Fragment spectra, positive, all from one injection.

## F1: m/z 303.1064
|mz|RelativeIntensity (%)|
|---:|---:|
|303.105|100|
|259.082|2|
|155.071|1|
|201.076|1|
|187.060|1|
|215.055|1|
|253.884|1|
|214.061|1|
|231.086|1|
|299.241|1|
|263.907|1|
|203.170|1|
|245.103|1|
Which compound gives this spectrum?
C11H20NaO8+; most likely C11H20O8 as [M+Na]+. No structure assigned. This scan alone may not settle the call. RT = 1.7 min

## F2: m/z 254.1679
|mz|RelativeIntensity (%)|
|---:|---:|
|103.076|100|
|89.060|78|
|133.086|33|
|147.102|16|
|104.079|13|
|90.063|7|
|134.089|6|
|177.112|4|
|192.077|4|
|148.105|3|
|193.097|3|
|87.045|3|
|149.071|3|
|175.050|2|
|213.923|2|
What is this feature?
[M+H]+ of C11H24O6; a weak lead is 2,5,8,11,14-Pentaoxahexadecan-16-ol, COCCOCCOCCOCCOCCO or something close to it. Likely class: Organooxygen compounds. The selected precursor is its M+1 isotope peak. RT = 1.7 min

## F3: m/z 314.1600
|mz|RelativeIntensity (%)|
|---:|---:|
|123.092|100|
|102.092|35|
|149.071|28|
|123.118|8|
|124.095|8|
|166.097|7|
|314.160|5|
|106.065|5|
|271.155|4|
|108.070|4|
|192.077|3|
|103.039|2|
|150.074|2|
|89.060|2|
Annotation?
Small ions: 123.118 C9H15+. No formula scored well. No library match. RT = 1.6 min

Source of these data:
Sample origin: Homo sapiens
Mass spectrometer: Q Exactive
Study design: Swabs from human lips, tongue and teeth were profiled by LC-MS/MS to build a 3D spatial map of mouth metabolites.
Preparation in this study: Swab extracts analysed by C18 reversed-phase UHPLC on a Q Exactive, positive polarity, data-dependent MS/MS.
Material: mouth swab
Method: C18 RP-UHPLC, Q Exactive, positive mode
Study: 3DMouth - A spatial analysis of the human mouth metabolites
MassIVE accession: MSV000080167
